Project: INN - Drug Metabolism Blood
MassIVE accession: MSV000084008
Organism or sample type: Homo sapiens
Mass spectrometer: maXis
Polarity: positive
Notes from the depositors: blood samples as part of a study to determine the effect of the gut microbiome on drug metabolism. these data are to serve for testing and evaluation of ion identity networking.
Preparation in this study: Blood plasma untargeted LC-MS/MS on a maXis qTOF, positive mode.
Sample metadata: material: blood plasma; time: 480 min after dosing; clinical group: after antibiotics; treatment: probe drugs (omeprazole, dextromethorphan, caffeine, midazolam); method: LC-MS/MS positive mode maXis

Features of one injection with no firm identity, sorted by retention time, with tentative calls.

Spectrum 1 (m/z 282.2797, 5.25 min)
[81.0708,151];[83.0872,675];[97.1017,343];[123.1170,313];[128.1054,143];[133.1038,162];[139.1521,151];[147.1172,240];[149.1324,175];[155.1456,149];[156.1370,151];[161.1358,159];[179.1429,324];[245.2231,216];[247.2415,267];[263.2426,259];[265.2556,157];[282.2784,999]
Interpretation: Ion formula probably C18H36NO+.

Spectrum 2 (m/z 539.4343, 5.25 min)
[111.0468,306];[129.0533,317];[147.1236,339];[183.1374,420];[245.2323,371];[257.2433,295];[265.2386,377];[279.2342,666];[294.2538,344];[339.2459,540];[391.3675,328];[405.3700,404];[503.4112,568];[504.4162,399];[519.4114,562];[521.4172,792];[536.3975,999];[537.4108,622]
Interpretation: Ion formula probably C32H59O6+. This scan alone may not settle the call. Much of the strong signal is not assigned to this ion.

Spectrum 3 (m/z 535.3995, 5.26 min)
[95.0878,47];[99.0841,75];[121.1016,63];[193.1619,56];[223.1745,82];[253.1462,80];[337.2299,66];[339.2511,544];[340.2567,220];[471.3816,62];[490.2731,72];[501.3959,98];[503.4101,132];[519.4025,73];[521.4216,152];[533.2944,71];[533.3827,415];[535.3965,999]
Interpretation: Ion formula probably C32H55O6+. This scan alone may not settle the call.

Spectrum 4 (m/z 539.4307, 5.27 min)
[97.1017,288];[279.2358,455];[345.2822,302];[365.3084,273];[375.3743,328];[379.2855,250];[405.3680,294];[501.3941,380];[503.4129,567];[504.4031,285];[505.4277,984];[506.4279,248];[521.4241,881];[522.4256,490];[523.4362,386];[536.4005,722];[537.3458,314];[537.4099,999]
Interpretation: Ion formula probably C32H59O6+. This scan alone may not settle the call.

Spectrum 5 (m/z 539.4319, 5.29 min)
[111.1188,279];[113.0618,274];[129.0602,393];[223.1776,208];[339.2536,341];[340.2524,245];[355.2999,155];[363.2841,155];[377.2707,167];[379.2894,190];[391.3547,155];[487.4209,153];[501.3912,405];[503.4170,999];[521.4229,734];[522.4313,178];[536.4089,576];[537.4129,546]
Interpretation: Ion formula probably C32H59O6+. This scan alone may not settle the call.

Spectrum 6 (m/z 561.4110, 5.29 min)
[155.1481,29];[179.1806,47] [C13H23+];[187.0373,33];[189.1622,56];[197.1914,33] [C13H25O+];[207.1762,138] [C14H23O+];[225.1866,351] [C14H25O2+];[243.1856,47];[245.2260,50];[261.2060,30] [C14H29O4+];[281.1747,45];[281.2505,83] [C18H33O2+];[299.2598,64] [C18H35O3+];[310.3135,47];[558.3970,31];[559.3998,432];[559.4756,39];[561.4135,999] [precursor]
Interpretation: Ion formula probably C32H58NaO6+. This scan alone may not settle the call.

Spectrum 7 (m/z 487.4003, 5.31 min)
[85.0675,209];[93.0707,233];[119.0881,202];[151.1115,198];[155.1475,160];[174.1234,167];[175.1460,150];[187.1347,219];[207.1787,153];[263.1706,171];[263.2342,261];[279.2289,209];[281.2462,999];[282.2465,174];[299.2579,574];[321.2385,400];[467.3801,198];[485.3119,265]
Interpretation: Ion formula probably C28H55O6+.

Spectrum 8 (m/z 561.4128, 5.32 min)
[97.1041,31];[197.1945,56];[207.1748,66] [C14H23O+];[208.1794,48];[225.1864,227] [C14H25O2+];[226.1873,29];[243.1992,32];[281.2578,47];[299.2592,75] [C18H35O3+];[337.2334,112] [C18H34NaO4+];[338.2315,28];[339.2498,112];[362.2285,29];[558.4012,29];[559.2582,30];[559.3939,286];[559.5089,30];[561.4136,999] [precursor]
Interpretation: Ion formula probably C32H58NaO6+. This scan alone may not settle the call.

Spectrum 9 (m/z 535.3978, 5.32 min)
[176.1543,56];[263.2855,41];[279.2360,57];[283.1293,41];[283.1901,120] [C16H27O4+];[317.1970,39] [C16H29O6+];[335.2282,73];[339.2504,699] [C20H35O4+];[340.2465,43];[379.3011,49];[391.3544,51] [C26H47O2+];[401.3379,42] [C27H45O2+];[517.3989,63];[521.4189,49];[532.3887,62];[533.3855,288];[533.4591,56];[535.3990,999] [precursor]
Interpretation: Ion formula probably C32H55O6+. This scan alone may not settle the call.

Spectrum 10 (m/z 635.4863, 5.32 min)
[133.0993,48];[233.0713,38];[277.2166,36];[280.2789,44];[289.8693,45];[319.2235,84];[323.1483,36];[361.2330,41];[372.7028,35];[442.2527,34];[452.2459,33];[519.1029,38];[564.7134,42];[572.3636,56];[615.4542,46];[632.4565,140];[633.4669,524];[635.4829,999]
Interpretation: Candidate ion formulas, none certain: C36H68NaO7+, score 0.09.

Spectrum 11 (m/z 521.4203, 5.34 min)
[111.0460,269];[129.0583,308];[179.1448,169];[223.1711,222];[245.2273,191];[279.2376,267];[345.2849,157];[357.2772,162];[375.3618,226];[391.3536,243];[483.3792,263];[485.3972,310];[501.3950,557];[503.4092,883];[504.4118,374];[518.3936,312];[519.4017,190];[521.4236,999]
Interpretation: Ion formula probably C32H57O5+. This scan alone may not settle the call.

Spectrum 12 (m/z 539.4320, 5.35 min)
[83.0869,181] [C6H11+];[111.0443,269] [C6H7O2+];[129.0565,533];[135.1174,214] [C10H15+];[151.1135,220] [C10H15O+];[223.1708,264] [C14H23O2+];[263.2431,273];[279.2238,252];[361.2740,240];[393.3043,269] [C24H41O4+];[467.3860,328] [C32H51O2+ loss of H8O4];[501.4009,212];[503.4097,669] [C32H55O4+ loss of 2 H2O];[504.4121,537];[521.4191,999] [C32H57O5+ loss of H2O];[522.4131,275];[536.4065,187];[537.4130,840]
Interpretation: Ion formula probably C32H59O6+. This scan alone may not settle the call.

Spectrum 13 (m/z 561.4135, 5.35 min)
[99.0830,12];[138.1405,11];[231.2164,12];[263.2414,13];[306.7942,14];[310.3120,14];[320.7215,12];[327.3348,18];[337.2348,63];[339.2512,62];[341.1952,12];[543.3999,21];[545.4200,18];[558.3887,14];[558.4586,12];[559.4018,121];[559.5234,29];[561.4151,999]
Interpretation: Ion formula probably C32H58NaO6+. This scan alone may not settle the call.

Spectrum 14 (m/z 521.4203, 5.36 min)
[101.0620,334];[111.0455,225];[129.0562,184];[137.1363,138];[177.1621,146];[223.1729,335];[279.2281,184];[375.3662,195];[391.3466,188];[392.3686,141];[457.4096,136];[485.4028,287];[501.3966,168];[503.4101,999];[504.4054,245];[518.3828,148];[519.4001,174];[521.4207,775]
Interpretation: Ion formula probably C32H57O5+. This scan alone may not settle the call.

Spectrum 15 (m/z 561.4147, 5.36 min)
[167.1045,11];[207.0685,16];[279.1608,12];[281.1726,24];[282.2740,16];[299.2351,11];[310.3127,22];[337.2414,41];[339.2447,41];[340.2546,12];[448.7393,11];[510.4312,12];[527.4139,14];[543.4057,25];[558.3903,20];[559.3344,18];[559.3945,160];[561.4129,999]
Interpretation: Ion formula probably C32H58NaO6+. This scan alone may not settle the call.

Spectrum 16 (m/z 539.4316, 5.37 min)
[97.1028,142] [C7H13+];[111.0462,122];[221.1577,111];[223.1695,264] [C14H23O2+];[263.2362,137] [C18H31O+];[339.2485,106];[343.2648,135];[345.2773,142];[391.3600,354] [C26H47O2+];[485.4052,161];[503.4051,527] [C32H55O4+ loss of 2 H2O];[504.4110,213];[519.3983,148];[521.4227,809] [C32H57O5+ loss of H2O];[522.4250,415];[523.4337,181];[524.4396,146];[537.4112,999]
Interpretation: Ion formula probably C32H59O6+.

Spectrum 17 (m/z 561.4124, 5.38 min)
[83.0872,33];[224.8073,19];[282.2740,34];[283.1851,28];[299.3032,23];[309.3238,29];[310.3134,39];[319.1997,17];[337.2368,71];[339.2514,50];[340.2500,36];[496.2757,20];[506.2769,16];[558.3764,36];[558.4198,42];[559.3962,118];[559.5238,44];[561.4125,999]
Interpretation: Ion formula probably C32H58NaO6+. This scan alone may not settle the call.

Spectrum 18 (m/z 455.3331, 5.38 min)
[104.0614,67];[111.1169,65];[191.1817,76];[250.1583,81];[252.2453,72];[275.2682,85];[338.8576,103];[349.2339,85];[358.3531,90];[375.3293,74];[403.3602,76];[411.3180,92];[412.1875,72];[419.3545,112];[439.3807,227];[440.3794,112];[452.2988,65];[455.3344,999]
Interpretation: Ion formula probably C24H48NaO6+. This ion alone may not settle the call.

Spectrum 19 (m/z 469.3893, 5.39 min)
[111.1174,142] [C8H15+];[123.1195,105];[125.1379,97];[199.1725,109];[245.2250,127] [C18H29+];[263.2365,252] [C18H31O+];[291.2311,214];[293.2442,108];[397.3487,267] [C28H45O+ loss of H8O4];[405.3709,298] [C27H49O2+ loss of CH2O2 + H2O];[415.3592,918] [C28H47O2+ loss of 3 H2O];[416.3590,332];[431.3582,128];[433.3253,107];[433.3704,999] [C28H49O3+ loss of 2 H2O];[434.3730,437];[435.3730,134];[469.3887,243] [precursor]
Interpretation: Ion formula probably C28H53O5+.

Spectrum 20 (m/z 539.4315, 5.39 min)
[123.1197,129];[129.0557,220] [C6H9O3+];[223.1734,174];[245.2281,153] [C18H29+];[319.2656,118] [C21H35O2+];[343.2657,185];[379.2832,302] [C23H39O4+];[391.3555,394] [C26H47O2+];[407.3083,116];[457.3987,117];[467.3863,129] [C32H51O2+ loss of H8O4];[485.4029,197] [C32H53O3+ loss of 3 H2O];[486.4131,163];[503.4106,442] [C32H55O4+ loss of 2 H2O];[521.4234,999] [C32H57O5+ loss of H2O];[522.4212,291];[523.4393,124];[537.4116,363]
Interpretation: Ion formula probably C32H59O6+.

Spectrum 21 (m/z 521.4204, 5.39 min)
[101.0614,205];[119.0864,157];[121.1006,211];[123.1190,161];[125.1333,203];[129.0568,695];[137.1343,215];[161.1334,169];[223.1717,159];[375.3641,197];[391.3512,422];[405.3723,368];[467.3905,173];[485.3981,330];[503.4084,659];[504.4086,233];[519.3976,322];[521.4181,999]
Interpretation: Ion formula probably C32H57O5+. This scan alone may not settle the call.

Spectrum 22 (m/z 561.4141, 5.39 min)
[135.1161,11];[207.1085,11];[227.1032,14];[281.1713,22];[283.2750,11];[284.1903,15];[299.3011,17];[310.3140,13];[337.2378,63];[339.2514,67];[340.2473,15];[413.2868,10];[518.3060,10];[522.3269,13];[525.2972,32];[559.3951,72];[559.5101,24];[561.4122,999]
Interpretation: Ion formula probably C32H58NaO6+. This scan alone may not settle the call.

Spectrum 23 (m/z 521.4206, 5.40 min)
[97.1021,155] [C7H13+];[111.0454,178] [C6H7O2+];[111.1183,137] [C8H15+];[129.0564,341];[223.1709,159] [C14H23O2+];[245.2290,137] [C18H29+];[343.2602,206];[345.2812,184] [C23H37O2+];[375.3652,166] [C26H47O+];[379.2843,147] [C23H39O4+];[391.3594,375] [C26H47O2+];[392.3611,152];[405.3727,260] [C27H49O2+];[467.3847,216] [C32H51O2+ loss of 3 H2O];[485.4036,173] [C32H53O3+ loss of 2 H2O];[503.4135,584] [C32H55O4+ loss of H2O];[504.4125,331];[521.4204,999] [precursor]
Interpretation: Ion formula probably C32H57O5+. This scan alone may not settle the call.

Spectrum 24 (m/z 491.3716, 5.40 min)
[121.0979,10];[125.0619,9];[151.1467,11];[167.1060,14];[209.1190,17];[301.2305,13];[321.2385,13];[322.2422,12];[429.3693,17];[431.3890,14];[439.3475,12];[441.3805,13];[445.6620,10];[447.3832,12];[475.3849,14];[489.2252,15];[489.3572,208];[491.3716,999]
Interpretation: Ion formula probably C30H51O5+. This scan alone may not settle the call.

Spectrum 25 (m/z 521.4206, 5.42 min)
[97.1038,94];[111.0467,171];[125.1332,153] [C9H17+];[129.0565,228];[177.1640,102] [C13H21+];[223.1698,181] [C14H23O2+];[245.2270,125] [C18H29+];[263.2386,162] [C18H31O+];[375.3601,140] [C26H47O+];[391.3586,253] [C26H47O2+];[392.3620,109];[405.3750,245] [C27H49O2+];[467.3923,128] [C32H51O2+ loss of 3 H2O];[485.4002,159] [C32H53O3+ loss of 2 H2O];[503.4087,624] [C32H55O4+ loss of H2O];[504.4155,189];[519.4014,95];[521.4216,999] [precursor]
Interpretation: Ion formula probably C32H57O5+. This scan alone may not settle the call.
